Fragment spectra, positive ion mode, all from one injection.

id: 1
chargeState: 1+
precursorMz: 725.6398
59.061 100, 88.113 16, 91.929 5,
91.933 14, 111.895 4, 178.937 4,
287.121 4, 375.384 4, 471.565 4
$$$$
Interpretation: Low-mass fragments fit 88.113 C5H14N+, 59.061 C2H7N2+. It comes off at 14.9 min.

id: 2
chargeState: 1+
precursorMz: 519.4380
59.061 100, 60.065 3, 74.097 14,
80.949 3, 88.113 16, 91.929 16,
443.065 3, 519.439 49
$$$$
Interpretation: Composition C31H60NaO4+; not identified further. Another ion of the same compound would help confirm this. Some main peaks are unassigned, so the spectrum may be mixed. It comes off at 14.8 min.

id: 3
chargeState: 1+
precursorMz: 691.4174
61.954 4, 91.933 29, 101.032 4,
253.212 5 C14H30NaO2+, 278.070 4, 296.841 4,
301.141 62, 413.267 100, 414.272 18
$$$$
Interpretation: Ion C40H60NaO8+, likely [M+Na]+ of C40H60O8; structure open. It comes off at 14.9 min.

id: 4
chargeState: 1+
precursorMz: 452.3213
57.071 10 C4H9+, 59.061 100, 60.065 10,
71.086 6 C5H11+, 73.029 7 C3H5O2+, 80.949 12,
89.060 65 C4H9O2+, 91.929 10, 91.934 10,
145.123 30 C8H17O2+, 155.070 40 C8H11O3+, 163.133 17 C8H19O3+,
217.107 8 C10H17O5+, 317.196 26
$$$$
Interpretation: Composition C22H46NO8+; not identified further. It comes off at 15.4 min.

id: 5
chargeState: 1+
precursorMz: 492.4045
59.061 11, 60.082 3, 85.102 10 C6H13+,
102.128 100
$$$$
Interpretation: Best ion formula, uncertain: C30H54NO4+. It comes off at 15.0 min.

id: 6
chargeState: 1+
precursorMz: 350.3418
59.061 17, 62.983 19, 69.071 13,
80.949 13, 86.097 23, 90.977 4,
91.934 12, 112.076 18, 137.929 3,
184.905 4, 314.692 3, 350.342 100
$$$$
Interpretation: Ion C23H44NO+, likely [M+H]+ of C23H43NO; structure open. It comes off at 15.0 min.

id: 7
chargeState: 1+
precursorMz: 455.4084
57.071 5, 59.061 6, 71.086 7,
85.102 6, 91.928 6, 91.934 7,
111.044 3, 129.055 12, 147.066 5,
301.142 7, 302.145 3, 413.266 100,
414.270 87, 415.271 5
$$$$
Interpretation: Best ion formula, uncertain: C28H55O4+. Some main peaks are unassigned, so the spectrum may be mixed. It comes off at 15.7 min.

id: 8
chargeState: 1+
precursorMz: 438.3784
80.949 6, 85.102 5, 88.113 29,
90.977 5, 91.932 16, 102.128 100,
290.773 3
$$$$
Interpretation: Low-mass fragments fit 102.128 C6H16N+, 88.113 C5H14N+. It comes off at 15.7 min.

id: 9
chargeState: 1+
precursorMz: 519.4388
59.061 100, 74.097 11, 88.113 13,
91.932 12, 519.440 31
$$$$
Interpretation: Composition C31H60NaO4+; not identified further. Another ion of the same compound would help confirm this. Some main peaks are unassigned, so the spectrum may be mixed. It comes off at 15.3 min.

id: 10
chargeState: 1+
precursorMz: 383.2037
59.050 1 C3H7O+, 59.061 6, 62.982 1,
80.949 3, 81.071 12 C6H9+, 91.928 2,
91.934 2, 95.086 4 C7H11+, 103.076 5 C5H11O2+,
135.117 1 C10H15+, 267.121 4 C12H20NaO5+ loss of C6H12O2, 281.137 2,
327.141 6 C14H24NaO7+ loss of C4H8, 383.204 100 C18H32NaO7+ precursor
$$$$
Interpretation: Likely Tributyl citrate, CCCCOC(=O)CC(O)(CC(=O)OCCCC)C(=O)OCCCC (C18H32O7, [M+Na]+). This scan alone may not settle the call. It comes off at 15.0 min.
Candidates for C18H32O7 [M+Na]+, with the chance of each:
- Tributyl citrate, CCCCOC(=O)CC(O)(CC(=O)OCCCC)C(=O)OCCCC: 73%
- not listed: 27%

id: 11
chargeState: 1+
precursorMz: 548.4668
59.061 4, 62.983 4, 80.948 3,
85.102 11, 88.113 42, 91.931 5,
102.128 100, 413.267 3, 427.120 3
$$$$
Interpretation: Tentative formulas, best first: C34H62NO4+ (60% of fragment height). Under C34H62NO4+: assigned ions: 102.128 C6H16N+, 88.113 C5H14N+, 85.102 C6H13+. It comes off at 14.8 min.

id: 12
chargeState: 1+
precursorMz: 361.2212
68.998 5 C3HO2+, 80.949 5, 129.019 100 C5H5O4+,
139.003 5, 157.014 6 C6H5O5+, 185.081 45 C9H13O4+ loss of C9H20O3,
259.154 7 C13H23O5+ loss of C5H10O2, 301.141 44, 302.144 5
$$$$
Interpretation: Likely Tributyl citrate, CCCCOC(=O)CC(O)(CC(=O)OCCCC)C(=O)OCCCC (C18H32O7, [M+H]+). Class: Carboxylic acids and derivatives. It comes off at 15.5 min.
Candidates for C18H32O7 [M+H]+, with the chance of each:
- Tributyl citrate, CCCCOC(=O)CC(O)(CC(=O)OCCCC)C(=O)OCCCC: 86%
- tris(2-methylpropyl) 2-hydroxypropane-1,2,3-tricarboxylate, CC(C)COC(=O)CC(O)(CC(=O)OCC(C)C)C(=O)OCC(C)C: 4%
- not listed: 10%

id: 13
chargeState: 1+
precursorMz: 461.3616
57.071 45 C4H9+, 59.061 100, 71.086 74 C5H11+,
80.948 9, 85.102 83 C6H13+, 88.113 7,
91.058 5, 91.930 10, 99.118 9 C7H15+,
102.128 41, 149.023 57 C8H5O3+, 401.236 5,
444.180 5, 445.117 7
$$$$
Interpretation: Ion C29H49O4+, likely [M+H]+ of C29H48O4; structure open. It comes off at 15.9 min.

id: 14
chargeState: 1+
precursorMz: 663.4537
57.071 9 C4H9+, 59.061 9, 80.949 8,
91.929 32, 196.099 6, 327.079 36,
383.140 28 C22H24O4P+, 439.204 48 C26H32O4P+, 440.203 10,
488.357 9, 495.268 100 C30H40O4P+ loss of C12H24, 551.331 8 C34H48O4P+ loss of C8H16,
607.392 29 C38H56O4P+ loss of C4H8, 663.459 49 C42H64O4P+ precursor
$$$$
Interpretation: Likely Tris(2,4-di-tert-butylphenyl)phosphate, CC(C)(C)c1ccc(OP(=O)(Oc2ccc(C(C)(C)C)cc2C(C)(C)C)Oc2ccc(C(C)(C)C)cc2C(C)(C)C)c(C(C)(C)C)c1 or a close isomer (C42H63O4P, [M+H]+). Class: Organic phosphoric acids and derivatives. It comes off at 15.3 min.
Candidates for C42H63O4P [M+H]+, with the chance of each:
- Tris(2,4-di-tert-butylphenyl)phosphate, CC(C)(C)c1ccc(OP(=O)(Oc2ccc(C(C)(C)C)cc2C(C)(C)C)Oc2ccc(C(C)(C)C)cc2C(C)(C)C)c(C(C)(C)C)c1: 41%
- not listed: 59%

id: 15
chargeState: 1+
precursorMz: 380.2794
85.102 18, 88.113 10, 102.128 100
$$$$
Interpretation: Tentative formulas, best first: C22H38NO4+ (61% of fragment height). If right, neutral C22H37NO4, [M+H]+. Under C22H38NO4+: main product ions: 102.128 C6H16N+, 88.113 C5H14N+, 85.102 C6H13+. It comes off at 15.4 min.

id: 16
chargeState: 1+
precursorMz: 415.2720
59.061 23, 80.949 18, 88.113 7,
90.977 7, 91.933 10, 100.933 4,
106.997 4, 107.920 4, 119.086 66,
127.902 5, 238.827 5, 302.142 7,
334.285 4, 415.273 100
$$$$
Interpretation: Tentative formulas, best first: C28H35N2O+ (41% of fragment height). Low-mass fragments fit 119.086 C9H11+, 88.113 C5H14N+, 59.061 C2H7N2+. It comes off at 14.8 min.

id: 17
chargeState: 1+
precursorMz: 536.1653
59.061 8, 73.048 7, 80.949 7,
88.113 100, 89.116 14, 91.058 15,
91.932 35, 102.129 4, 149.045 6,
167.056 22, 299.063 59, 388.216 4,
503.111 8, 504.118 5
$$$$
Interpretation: Likely siloxane background ion. It comes off at 15.3 min.

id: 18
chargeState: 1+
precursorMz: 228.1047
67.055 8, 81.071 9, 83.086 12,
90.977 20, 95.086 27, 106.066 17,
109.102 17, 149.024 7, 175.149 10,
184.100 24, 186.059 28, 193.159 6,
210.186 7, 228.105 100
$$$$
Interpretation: Losses from the precursor: C3H6 to 186.059. Low-mass fragments fit 109.102 C8H13+, 106.066 C7H8N+, 95.086 C7H11+, 83.086 C6H11+, 81.071 C6H9+, 67.055 C5H7+. It comes off at 15.3 min.

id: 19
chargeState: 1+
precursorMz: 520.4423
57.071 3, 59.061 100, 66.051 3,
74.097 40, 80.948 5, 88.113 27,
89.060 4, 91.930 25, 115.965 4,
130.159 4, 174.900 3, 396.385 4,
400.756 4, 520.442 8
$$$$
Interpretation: Low-mass fragments fit 88.113 C5H14N+, 74.097 C4H12N+, 59.061 C2H7N2+. It comes off at 15.9 min.

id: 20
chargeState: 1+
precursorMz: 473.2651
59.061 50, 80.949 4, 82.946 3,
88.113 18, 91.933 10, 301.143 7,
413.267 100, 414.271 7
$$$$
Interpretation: Low-mass fragments fit 88.113 C5H14N+, 59.061 C2H7N2+. It comes off at 15.3 min.

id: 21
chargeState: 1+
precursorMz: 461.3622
57.071 36 C4H9+, 59.061 100, 71.086 58 C5H11+,
80.949 7, 85.102 67 C6H13+, 91.929 6,
91.934 6, 99.117 6 C7H15+, 102.128 32,
149.023 58 C8H5O3+, 167.056 6, 339.915 5,
359.028 19, 429.093 7
$$$$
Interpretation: Ion C29H49O4+, likely [M+H]+ of C29H48O4; structure open. It comes off at 15.3 min.

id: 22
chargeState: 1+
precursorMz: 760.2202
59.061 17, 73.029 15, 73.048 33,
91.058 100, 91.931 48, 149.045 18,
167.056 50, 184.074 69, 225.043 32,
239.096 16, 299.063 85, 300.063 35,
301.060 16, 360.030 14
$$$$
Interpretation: Low-mass fragments fit 73.029 C3H5O2+, 59.061 C2H7N2+. It comes off at 15.1 min.

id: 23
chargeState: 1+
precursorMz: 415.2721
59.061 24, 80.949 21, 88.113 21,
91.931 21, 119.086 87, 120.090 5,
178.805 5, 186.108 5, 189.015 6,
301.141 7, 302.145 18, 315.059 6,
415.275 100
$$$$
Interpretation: Low-mass fragments fit 88.113 C5H14N+, 59.061 C2H7N2+. It comes off at 15.3 min.

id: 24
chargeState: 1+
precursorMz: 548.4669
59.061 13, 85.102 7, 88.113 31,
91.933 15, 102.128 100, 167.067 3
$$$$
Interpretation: Low-mass fragments fit 102.128 C6H16N+, 88.113 C5H14N+, 85.102 C6H13+, 59.061 C2H7N2+. It comes off at 15.4 min.

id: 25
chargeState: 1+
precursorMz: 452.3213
57.071 8 C4H9+, 59.061 100, 73.029 12 C3H5O2+,
80.949 8, 89.060 46 C4H9O2+, 90.978 8,
91.934 11, 145.122 35 C8H17O2+, 155.070 38 C8H11O3+,
163.133 22 C8H19O3+, 217.106 13 C10H17O5+, 317.196 30,
407.339 12, 435.292 7 C22H43O8+ loss of NH3
$$$$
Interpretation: Composition C22H46NO8+; not identified further. It comes off at 14.8 min.

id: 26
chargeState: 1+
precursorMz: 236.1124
57.034 6 C3H5O+ loss of C6H13NO5, 62.983 3, 75.953 4,
91.929 10, 97.121 3, 99.867 4,
103.076 4 C5H11O2+ loss of C4H7NO4, 113.060 28 C6H9O2+ loss of C3H9NO4, 116.968 6,
117.055 4 C5H9O3+ loss of C4H9NO3, 159.066 100 C7H11O4+ loss of C2H7NO2, 164.114 4,
170.874 3, 194.154 13
$$$$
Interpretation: Likely triacetin, CC(=O)OCC(COC(C)=O)OC(C)=O (C9H14O6, [M+NH4]+). This scan alone may not settle the call. It comes off at 15.9 min.
Candidates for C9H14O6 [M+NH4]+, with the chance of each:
- triacetin, CC(=O)OCC(COC(C)=O)OC(C)=O: 78%
- 1,1-diacetyloxypropan-2-yl acetate, CC(=O)OC(C)C(OC(C)=O)OC(C)=O: 4%
- not listed: 18%

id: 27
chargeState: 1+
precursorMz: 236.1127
57.035 4, 90.977 6, 91.928 6,
91.933 20, 113.060 33 C6H9O2+ loss of C3H9NO4, 116.968 4,
159.065 100 C7H11O4+ loss of C2H7NO2, 194.155 20
$$$$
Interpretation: Likely triacetin, CC(=O)OCC(COC(C)=O)OC(C)=O or a close isomer (C9H14O6, [M+NH4]+). It comes off at 14.8 min.
Candidates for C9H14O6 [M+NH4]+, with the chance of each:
- triacetin, CC(=O)OCC(COC(C)=O)OC(C)=O: 40%
- 1,1-diacetyloxypropan-2-yl acetate, CC(=O)OC(C)C(OC(C)=O)OC(C)=O: 4%
- not listed: 56%

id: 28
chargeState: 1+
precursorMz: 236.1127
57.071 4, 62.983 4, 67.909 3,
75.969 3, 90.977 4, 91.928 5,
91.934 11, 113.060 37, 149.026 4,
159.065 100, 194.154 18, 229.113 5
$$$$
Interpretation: Tentative formulas, best first: C9H18NO6+ (45% of fragment height). It comes off at 15.4 min.

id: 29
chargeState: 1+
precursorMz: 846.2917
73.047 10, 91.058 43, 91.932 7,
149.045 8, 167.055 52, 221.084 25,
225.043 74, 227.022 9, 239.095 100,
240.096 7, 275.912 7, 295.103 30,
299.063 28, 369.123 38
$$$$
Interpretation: Likely siloxane background ion. It comes off at 14.6 min.

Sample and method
Sample origin: Homo sapiens
MS platform: Q-Exactive
Preparation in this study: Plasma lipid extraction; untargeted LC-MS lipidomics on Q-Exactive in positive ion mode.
Method: positive mode LC-MS, Q-Exactive
Clinical group: early-stage lung cancer
Material: plasma
Study: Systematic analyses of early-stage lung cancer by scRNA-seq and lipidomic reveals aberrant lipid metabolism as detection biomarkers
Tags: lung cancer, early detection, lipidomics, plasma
